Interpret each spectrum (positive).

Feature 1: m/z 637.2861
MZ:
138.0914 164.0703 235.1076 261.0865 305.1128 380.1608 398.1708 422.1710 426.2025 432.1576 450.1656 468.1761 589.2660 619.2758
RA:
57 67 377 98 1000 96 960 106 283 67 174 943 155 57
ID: Ion formula probably C32H45O13+. A better scan would help confirm this. Much of the strong signal is not assigned to this ion. tR 5.4 min.

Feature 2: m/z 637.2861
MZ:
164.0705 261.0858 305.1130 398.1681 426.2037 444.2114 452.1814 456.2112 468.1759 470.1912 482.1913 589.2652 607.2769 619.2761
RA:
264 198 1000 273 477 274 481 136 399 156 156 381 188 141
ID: Ion formula probably C33H41N4O9+. This ion alone may not settle the call. tR 5.2 min.
Peak assignments: m/z 164.0705 C9H10NO2+ | m/z 305.1130 C15H17N2O5+ | m/z 426.2037 C23H28N3O5+ | m/z 444.2114 C20H32N2O9+• | m/z 452.1814 C24H26N3O6+ | m/z 456.2112 C21H32N2O9+• | m/z 468.1759 C24H26N3O7+ | m/z 589.2652 C32H37N4O7+ (loss of CH4O2) | m/z 607.2769 C32H39N4O8+ (loss of CH2O) | m/z 619.2761 C33H39N4O8+ (loss of H2O)

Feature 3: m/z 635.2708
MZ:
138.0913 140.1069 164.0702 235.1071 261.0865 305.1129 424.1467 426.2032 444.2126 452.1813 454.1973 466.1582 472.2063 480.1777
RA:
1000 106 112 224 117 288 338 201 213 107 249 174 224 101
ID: Ion C33H39N4O9+, likely [M+H]+ of C33H38N4O9; structure open. tR 5.3 min.
Peak assignments: m/z 138.0913 C8H12NO+ | m/z 140.1069 C8H14NO+ | m/z 164.0702 C9H10NO2+ | m/z 235.1071 C12H15N2O3+ | m/z 261.0865 C13H13N2O4+ | m/z 305.1129 C15H17N2O5+ | m/z 424.1467 C31H20O2+• | m/z 426.2032 C23H28N3O5+ | m/z 444.2126 C23H30N3O6+ | m/z 452.1813 C24H26N3O6+ | m/z 454.1973 C24H28N3O6+ | m/z 480.1777 C25H26N3O7+

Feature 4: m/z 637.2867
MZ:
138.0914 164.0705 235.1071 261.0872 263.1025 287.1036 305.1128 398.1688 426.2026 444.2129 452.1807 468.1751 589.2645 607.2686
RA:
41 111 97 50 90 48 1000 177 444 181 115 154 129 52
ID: Ion formula probably C32H45O13+. A better scan would help confirm this. Much of the strong signal is not assigned to this ion. tR 5.3 min.

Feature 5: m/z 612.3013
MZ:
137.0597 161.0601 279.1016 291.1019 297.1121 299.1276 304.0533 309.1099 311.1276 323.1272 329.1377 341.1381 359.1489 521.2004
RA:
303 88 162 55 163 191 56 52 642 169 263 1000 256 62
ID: Ion C30H46NO12+, likely [M+NH4]+ of C30H42O12; structure open. tR 5.4 min.
Peak assignments: m/z 137.0597 C8H9O2+ | m/z 161.0601 C10H9O2+ | m/z 279.1016 C18H15O3+ | m/z 291.1019 C19H15O3+ | m/z 297.1121 C18H17O4+ | m/z 299.1276 C18H19O4+ | m/z 311.1276 C19H19O4+ | m/z 359.1489 C20H23O6+

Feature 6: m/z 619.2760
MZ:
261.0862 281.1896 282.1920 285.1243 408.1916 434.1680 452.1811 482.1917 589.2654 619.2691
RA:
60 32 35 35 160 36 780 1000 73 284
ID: Ion C33H39N4O8+, likely [M+H]+ of C33H38N4O8; structure open. tR 5.3 min.
Peak assignments: m/z 408.1916 C23H26N3O4+ | m/z 452.1811 C24H26N3O6+ | m/z 482.1917 C25H28N3O7+ | m/z 589.2654 C32H37N4O7+ (loss of CH2O)

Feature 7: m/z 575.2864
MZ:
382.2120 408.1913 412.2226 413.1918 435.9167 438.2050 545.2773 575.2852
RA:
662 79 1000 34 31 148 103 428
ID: Ion formula probably C32H39N4O6+. A better scan would help confirm this. tR 5.3 min.
Peak assignments: m/z 382.2120 C22H28N3O3+ | m/z 408.1913 C23H26N3O4+ | m/z 412.2226 C23H30N3O4+ | m/z 545.2773 C31H37N4O5+ (loss of CH2O) | m/z 575.2852 C32H39N4O6+ (precursor)

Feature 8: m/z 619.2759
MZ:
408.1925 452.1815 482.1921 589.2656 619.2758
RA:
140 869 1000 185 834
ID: Ion C33H39N4O8+, likely [M+H]+ of C33H38N4O8; structure open. tR 5.2 min.
Peak assignments: m/z 408.1925 C23H26N3O4+ | m/z 452.1815 C24H26N3O6+ | m/z 482.1921 C25H28N3O7+ | m/z 589.2656 C32H37N4O7+ (loss of CH2O) | m/z 619.2758 C33H39N4O8+ (precursor)

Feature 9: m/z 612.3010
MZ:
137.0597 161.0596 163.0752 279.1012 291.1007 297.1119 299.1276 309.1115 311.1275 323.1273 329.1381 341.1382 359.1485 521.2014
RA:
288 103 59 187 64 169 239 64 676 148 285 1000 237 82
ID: Ion C30H46NO12+, likely [M+NH4]+ of C30H42O12; structure open. tR 5.3 min.
Peak assignments: m/z 137.0597 C8H9O2+ | m/z 161.0596 C10H9O2+ | m/z 163.0752 C10H11O2+ | m/z 279.1012 C18H15O3+ | m/z 297.1119 C18H17O4+ | m/z 299.1276 C18H19O4+ | m/z 311.1275 C19H19O4+ | m/z 323.1273 C20H19O4+ | m/z 329.1381 C19H21O5+ | m/z 359.1485 C20H23O6+

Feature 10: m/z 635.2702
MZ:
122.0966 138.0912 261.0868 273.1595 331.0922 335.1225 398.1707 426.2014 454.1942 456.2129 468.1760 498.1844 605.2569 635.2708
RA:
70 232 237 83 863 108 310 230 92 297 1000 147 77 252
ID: Ion formula probably C33H39N4O9+. A better scan would help confirm this. tR 5.2 min.
Peak assignments: m/z 122.0966 C8H12N+ | m/z 138.0912 C8H12NO+ | m/z 261.0868 C13H13N2O4+ | m/z 273.1595 C16H21N2O2+ | m/z 331.0922 C16H15N2O6+ | m/z 335.1225 C13H21NO9+• | m/z 398.1707 C21H24N3O5+ | m/z 426.2014 C20H30N2O8+• | m/z 456.2129 C24H30N3O6+ | m/z 468.1760 C24H26N3O7+ | m/z 635.2708 C33H39N4O9+ (precursor)

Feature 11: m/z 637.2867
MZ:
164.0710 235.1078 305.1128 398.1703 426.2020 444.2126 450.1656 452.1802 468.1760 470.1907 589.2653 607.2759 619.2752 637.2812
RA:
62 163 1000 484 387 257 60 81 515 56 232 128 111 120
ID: Ion formula probably C32H45O13+. A better scan would help confirm this. tR 5.3 min.

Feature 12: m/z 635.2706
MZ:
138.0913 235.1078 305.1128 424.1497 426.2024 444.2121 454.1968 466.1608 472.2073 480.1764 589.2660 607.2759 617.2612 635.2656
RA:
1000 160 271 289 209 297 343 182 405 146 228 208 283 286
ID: Ion C33H39N4O9+, likely [M+H]+ of C33H38N4O9; structure open. tR 5.3 min.
Peak assignments: m/z 138.0913 C8H12NO+ | m/z 235.1078 C12H15N2O3+ | m/z 305.1128 C15H17N2O5+ | m/z 424.1497 C22H22N3O6+ | m/z 426.2024 C23H28N3O5+ | m/z 444.2121 C20H32N2O9+• | m/z 454.1968 C24H28N3O6+ | m/z 466.1608 C24H24N3O7+ | m/z 472.2073 C24H30N3O7+ | m/z 480.1764 C25H26N3O7+ | m/z 589.2660 C32H37N4O7+ (loss of CH2O2) | m/z 607.2759 C32H39N4O8+ (loss of CO) | m/z 617.2612 C33H37N4O8+ (loss of H2O) | m/z 635.2656 C33H39N4O9+ (precursor)

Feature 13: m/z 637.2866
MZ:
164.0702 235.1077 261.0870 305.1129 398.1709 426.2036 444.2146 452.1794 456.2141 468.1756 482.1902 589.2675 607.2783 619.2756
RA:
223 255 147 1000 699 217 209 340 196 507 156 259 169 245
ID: Ion formula probably C32H45O13+. A better scan would help confirm this. Much of the strong signal is not assigned to this ion. tR 5.3 min.

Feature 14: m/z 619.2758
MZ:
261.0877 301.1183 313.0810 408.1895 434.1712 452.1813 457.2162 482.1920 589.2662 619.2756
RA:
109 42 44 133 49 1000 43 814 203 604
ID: Ion C33H39N4O8+, likely [M+H]+ of C33H38N4O8; structure open. tR 5.2 min.
Peak assignments: m/z 261.0877 C13H13N2O4+ | m/z 301.1183 C16H17N2O4+ | m/z 408.1895 C20H28N2O7+• | m/z 434.1712 C24H24N3O5+ | m/z 452.1813 C24H26N3O6+ | m/z 482.1920 C25H28N3O7+ | m/z 589.2662 C32H37N4O7+ (loss of CH2O) | m/z 619.2756 C33H39N4O8+ (precursor)

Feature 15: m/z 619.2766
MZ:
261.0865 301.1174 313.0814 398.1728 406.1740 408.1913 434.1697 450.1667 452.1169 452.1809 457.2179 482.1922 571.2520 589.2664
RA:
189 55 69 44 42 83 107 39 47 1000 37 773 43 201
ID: Ion C33H39N4O8+, likely [M+H]+ of C33H38N4O8; structure open. tR 5.3 min.
Peak assignments: m/z 261.0865 C13H13N2O4+ | m/z 313.0814 C16H13N2O5+ | m/z 408.1913 C23H26N3O4+ | m/z 434.1697 C21H26N2O8+• | m/z 482.1922 C25H28N3O7+ | m/z 589.2664 C32H37N4O7+ (loss of CH2O)

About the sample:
Sample origin: Ginkgo biloba
MS platform: Orbitrap Fusion
Material: leaf
Setting: botanical garden, adult live plants
Project: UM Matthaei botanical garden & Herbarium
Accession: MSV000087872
